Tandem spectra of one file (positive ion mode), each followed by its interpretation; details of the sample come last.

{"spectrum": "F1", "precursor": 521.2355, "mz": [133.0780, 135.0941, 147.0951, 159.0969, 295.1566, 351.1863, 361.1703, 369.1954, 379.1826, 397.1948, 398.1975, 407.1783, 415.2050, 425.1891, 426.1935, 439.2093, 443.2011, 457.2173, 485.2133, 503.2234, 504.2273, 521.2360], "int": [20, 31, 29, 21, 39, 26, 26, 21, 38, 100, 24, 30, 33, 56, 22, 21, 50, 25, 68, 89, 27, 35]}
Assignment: Losses from the precursor: H2O to 503.2234, 2 H2O to 485.2133, CH2O2 + H2O to 457.2173. No formula scored well. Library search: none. Eluted at 255 s.

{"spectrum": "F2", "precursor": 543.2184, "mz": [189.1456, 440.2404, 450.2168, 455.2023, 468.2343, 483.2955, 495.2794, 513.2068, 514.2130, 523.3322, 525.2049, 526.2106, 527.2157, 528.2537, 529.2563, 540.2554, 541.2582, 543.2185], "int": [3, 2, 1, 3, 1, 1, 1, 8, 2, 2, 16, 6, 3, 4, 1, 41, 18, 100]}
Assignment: Losses from the precursor: H2O to 525.2049, CH2O to 513.2068. No formula scored well. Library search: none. Eluted at 256 s.

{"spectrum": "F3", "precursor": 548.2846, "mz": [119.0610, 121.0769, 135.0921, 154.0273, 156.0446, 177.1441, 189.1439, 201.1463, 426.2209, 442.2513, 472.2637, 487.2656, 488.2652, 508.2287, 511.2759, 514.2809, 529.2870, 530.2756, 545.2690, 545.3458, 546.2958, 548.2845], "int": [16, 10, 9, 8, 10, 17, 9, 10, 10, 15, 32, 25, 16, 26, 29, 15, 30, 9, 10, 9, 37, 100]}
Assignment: By mass alone: 135.0921 C8H11N2+. No formula scored well. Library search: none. Eluted at 261 s.

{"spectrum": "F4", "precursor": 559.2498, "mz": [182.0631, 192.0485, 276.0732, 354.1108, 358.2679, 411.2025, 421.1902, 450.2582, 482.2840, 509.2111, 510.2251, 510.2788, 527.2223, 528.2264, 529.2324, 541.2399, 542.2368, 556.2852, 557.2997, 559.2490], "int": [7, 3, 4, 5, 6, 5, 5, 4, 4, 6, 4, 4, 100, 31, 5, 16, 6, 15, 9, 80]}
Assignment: Losses from the precursor: H2O to 541.2399, CH4O to 527.2223. No formula scored well. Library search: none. Eluted at 264 s.

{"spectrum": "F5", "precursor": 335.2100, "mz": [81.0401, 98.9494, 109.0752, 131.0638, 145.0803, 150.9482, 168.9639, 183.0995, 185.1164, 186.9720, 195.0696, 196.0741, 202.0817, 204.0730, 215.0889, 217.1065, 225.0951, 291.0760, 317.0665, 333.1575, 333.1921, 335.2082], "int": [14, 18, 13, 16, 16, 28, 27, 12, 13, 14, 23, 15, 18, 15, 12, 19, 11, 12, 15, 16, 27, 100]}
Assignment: By mass alone: 109.0752 C6H9N2+. No formula scored well. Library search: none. Eluted at 268 s.

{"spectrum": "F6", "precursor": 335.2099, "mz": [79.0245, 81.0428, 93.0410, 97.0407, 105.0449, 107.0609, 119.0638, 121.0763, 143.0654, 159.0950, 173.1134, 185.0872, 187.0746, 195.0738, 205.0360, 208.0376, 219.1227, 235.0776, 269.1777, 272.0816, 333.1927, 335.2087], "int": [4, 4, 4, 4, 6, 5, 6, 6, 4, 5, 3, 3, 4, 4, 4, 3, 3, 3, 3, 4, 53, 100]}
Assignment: By mass alone: 121.0763 C7H9N2+, 105.0449 C6H5N2+. No formula scored well. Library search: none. Eluted at 270 s.

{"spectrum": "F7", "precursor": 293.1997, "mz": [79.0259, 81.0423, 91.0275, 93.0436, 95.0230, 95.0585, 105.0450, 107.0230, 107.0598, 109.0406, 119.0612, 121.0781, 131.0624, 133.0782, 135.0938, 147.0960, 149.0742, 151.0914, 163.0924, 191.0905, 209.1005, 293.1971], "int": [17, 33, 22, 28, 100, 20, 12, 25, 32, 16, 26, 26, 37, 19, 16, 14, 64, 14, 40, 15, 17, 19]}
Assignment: By mass alone: 107.0598 C6H7N2+, 105.0450 C6H5N2+. No formula scored well. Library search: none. Eluted at 270 s.

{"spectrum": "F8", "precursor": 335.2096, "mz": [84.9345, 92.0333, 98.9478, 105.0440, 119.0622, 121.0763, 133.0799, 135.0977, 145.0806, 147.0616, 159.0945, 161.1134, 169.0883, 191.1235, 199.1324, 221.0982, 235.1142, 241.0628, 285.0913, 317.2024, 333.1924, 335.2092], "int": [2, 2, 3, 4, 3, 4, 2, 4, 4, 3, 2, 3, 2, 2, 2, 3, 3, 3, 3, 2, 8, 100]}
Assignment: By mass alone: 121.0763 C7H9N2+, 105.0440 C6H5N2+. No formula scored well. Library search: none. Eluted at 272 s.

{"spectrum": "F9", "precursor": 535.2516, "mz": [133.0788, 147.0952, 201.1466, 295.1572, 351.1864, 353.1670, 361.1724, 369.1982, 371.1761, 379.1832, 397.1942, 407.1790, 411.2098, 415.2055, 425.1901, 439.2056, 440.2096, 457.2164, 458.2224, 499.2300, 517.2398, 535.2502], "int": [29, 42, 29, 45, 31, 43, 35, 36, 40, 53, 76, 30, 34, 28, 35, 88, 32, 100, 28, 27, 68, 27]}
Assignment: Losses from the precursor: H2O to 517.2398, 2 H2O to 499.2300. No formula scored well. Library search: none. Eluted at 272 s.

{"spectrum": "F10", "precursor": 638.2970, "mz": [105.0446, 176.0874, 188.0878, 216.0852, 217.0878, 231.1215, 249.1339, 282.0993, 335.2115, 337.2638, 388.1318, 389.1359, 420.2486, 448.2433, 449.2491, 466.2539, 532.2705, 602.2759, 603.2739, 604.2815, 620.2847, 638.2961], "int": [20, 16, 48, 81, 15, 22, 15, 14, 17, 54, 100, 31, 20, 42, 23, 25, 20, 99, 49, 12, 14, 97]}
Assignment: Losses from the precursor: H2O to 620.2847, 2 H2O to 602.2759. By mass alone: 105.0446 C6H5N2+. No formula scored well. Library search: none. Eluted at 278 s.

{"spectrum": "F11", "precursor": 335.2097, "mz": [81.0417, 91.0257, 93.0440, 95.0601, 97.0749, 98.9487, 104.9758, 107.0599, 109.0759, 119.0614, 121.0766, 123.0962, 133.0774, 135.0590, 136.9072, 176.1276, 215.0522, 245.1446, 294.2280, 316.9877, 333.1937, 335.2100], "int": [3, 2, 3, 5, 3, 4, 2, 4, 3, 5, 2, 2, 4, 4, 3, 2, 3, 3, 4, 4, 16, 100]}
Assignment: By mass alone: 109.0759 C6H9N2+, 107.0599 C6H7N2+, 95.0601 C5H7N2+, 93.0440 C5H5N2+. No formula scored well. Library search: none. Eluted at 280 s.

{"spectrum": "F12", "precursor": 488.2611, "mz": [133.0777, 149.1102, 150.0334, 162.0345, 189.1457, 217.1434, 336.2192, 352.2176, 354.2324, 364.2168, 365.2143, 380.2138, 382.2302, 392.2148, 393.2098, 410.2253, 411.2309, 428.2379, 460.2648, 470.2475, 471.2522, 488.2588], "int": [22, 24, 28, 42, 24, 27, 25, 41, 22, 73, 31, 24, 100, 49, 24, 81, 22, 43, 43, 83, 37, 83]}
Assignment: Losses from the precursor: CO to 460.2648, C2H4O2 to 428.2379. No formula scored well. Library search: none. Eluted at 282 s.

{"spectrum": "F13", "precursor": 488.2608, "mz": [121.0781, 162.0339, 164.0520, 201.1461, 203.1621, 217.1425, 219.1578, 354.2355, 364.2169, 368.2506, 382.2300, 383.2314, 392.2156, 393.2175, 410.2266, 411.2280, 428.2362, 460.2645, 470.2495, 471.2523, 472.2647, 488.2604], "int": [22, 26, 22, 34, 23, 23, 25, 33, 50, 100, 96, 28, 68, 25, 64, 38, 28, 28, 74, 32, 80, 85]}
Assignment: Losses from the precursor: H2O to 470.2495, CO to 460.2645. No formula scored well. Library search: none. Eluted at 283 s.

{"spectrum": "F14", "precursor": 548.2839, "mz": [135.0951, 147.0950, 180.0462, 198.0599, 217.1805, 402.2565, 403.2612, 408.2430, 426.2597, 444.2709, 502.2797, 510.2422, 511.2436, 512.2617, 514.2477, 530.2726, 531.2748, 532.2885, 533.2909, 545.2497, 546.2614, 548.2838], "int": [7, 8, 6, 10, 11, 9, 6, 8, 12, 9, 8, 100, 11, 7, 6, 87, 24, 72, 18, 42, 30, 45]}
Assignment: Losses from the precursor: H2O to 530.2726. Tentative formulas, best first: C24H42N3O11+, score 0.26. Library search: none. Eluted at 285 s.

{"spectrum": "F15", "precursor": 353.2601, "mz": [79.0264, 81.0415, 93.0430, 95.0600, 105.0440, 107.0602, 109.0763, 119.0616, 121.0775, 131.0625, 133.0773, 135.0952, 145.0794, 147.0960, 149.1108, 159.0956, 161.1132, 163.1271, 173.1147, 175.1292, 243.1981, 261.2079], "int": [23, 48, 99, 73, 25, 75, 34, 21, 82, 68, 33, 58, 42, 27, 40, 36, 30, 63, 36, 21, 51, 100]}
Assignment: By mass alone: 109.0763 C6H9N2+, 107.0602 C6H7N2+, 105.0440 C6H5N2+, 95.0600 C5H7N2+. No formula scored well. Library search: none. Eluted at 287 s.

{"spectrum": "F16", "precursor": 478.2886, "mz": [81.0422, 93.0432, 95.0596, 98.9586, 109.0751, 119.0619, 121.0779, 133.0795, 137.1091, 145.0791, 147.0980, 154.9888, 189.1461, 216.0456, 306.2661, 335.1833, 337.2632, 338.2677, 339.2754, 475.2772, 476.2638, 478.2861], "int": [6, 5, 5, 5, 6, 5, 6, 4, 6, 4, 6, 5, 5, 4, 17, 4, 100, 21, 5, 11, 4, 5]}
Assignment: By mass alone: 109.0751 C6H9N2+, 95.0596 C5H7N2+. No formula scored well. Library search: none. Eluted at 290 s.

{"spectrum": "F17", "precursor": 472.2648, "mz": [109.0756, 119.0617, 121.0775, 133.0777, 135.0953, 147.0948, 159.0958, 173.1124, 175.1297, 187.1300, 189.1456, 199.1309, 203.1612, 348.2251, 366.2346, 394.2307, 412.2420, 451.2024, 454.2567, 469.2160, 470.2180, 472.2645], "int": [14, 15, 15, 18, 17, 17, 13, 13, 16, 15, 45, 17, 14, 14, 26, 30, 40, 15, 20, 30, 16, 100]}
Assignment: Losses from the precursor: C2H4O2 to 412.2420. By mass alone: 109.0756 C6H9N2+. No formula scored well. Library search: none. Eluted at 292 s.

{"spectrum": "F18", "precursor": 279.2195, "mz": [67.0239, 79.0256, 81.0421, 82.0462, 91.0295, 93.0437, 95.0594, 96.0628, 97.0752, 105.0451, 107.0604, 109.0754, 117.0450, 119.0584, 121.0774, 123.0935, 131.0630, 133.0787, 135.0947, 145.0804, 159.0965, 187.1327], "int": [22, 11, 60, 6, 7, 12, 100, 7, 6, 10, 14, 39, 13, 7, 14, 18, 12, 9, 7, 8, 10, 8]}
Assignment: By mass alone: 107.0604 C6H7N2+, 105.0451 C6H5N2+, 91.0295 C5H3N2+. No formula scored well. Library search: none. Eluted at 295 s.

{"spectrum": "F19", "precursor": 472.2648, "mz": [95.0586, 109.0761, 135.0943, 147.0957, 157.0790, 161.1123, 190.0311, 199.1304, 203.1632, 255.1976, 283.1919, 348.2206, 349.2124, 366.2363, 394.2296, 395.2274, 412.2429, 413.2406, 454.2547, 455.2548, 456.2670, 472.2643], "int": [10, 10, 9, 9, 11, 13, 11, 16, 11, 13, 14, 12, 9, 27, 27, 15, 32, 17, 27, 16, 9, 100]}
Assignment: Losses from the precursor: H2O to 454.2547, C2H4O2 to 412.2429. By mass alone: 109.0761 C6H9N2+. Tentative formulas, best first: C26H38N3O3S+, score 0.26. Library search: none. Eluted at 297 s.

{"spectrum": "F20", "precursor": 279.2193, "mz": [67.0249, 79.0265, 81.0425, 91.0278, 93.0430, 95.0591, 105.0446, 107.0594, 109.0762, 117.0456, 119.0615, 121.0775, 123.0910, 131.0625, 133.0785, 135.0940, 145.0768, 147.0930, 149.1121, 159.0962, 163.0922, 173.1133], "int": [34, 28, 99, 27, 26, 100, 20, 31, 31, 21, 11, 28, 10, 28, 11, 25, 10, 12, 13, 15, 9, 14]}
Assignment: By mass alone: 109.0762 C6H9N2+, 105.0446 C6H5N2+. No formula scored well. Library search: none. Eluted at 298 s.

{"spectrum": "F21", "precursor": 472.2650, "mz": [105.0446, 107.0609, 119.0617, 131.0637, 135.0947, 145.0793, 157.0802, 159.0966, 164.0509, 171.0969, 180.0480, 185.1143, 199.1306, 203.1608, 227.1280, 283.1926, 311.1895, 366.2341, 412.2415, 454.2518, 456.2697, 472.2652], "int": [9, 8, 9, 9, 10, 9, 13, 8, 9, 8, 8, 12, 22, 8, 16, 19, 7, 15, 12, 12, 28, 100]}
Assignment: Losses from the precursor: H2O to 454.2518, C2H4O2 to 412.2415. By mass alone: 105.0446 C6H5N2+. No formula scored well. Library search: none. Eluted at 301 s.

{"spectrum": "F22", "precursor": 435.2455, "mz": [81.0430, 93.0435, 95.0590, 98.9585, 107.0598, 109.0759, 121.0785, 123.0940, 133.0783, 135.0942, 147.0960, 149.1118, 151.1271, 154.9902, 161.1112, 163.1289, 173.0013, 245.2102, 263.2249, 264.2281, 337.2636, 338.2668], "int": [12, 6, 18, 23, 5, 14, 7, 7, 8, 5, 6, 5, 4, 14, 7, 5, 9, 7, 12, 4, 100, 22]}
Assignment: By mass alone: 109.0759 C6H9N2+, 107.0598 C6H7N2+. No formula scored well. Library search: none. Eluted at 301 s.

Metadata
Study organism: Several mushrooms species
MS platform: impact HD
Sample: material: mushroom fruiting body tissue; setting: wild collected, mushroom festival, rural; extract: methanol
Dataset: Mount Pisgah Mushrooms 2019 Samples
Repository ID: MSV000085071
